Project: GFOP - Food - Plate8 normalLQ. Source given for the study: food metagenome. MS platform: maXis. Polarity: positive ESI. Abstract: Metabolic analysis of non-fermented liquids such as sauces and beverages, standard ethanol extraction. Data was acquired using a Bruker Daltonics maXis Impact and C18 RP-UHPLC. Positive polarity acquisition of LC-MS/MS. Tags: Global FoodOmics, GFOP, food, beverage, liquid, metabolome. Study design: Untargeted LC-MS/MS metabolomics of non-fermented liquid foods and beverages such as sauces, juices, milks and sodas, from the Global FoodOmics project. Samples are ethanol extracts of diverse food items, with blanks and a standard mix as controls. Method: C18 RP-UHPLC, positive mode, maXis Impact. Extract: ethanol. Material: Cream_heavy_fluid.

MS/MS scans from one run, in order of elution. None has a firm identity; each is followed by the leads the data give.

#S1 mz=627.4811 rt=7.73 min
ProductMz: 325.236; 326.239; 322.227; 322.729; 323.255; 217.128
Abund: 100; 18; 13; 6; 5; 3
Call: Composition C34H68NaO8+; not identified further.

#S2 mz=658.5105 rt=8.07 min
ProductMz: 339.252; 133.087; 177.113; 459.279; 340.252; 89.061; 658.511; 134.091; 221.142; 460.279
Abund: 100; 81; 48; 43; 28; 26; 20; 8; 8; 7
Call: Ion formula probably C33H72NO11+.

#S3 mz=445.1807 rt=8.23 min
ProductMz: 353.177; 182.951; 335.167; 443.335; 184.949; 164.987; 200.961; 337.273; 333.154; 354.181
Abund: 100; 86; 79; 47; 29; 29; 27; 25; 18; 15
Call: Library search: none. No formula scored well.

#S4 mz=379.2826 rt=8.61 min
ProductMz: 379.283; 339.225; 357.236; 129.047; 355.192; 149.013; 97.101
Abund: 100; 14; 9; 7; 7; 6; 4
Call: Ion formula probably C21H40NaO4+. Possibly formed in the source.

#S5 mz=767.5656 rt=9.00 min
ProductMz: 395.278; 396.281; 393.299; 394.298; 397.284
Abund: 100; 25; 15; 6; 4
ion: C21H40NaO5+; -; C22H42NaO4+; -; -
Call: Ion formula probably C42H80NaO10+. Estimated probability 0.74.

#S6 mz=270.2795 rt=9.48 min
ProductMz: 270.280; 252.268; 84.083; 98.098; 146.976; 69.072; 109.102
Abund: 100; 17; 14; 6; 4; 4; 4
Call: Composition C17H36NO+; not identified further. A better scan would help confirm this.

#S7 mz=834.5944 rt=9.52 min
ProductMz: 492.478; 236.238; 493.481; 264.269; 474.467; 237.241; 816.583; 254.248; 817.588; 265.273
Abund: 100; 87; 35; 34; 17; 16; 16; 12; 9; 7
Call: Ion formula probably C44H84NO13+. This spectrum alone may not be enough to confirm it.

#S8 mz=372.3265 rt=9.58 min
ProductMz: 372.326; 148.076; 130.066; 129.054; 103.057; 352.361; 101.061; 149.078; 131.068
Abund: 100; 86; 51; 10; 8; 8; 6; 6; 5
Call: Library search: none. Candidate ion formulas, none certain: C25H42NO+ 0.89. Top candidate: [M+H]+ of C25H41NO. Assuming C25H42NO+: assigned ions: 148.076 C9H10NO+, 130.066 C9H8N+.
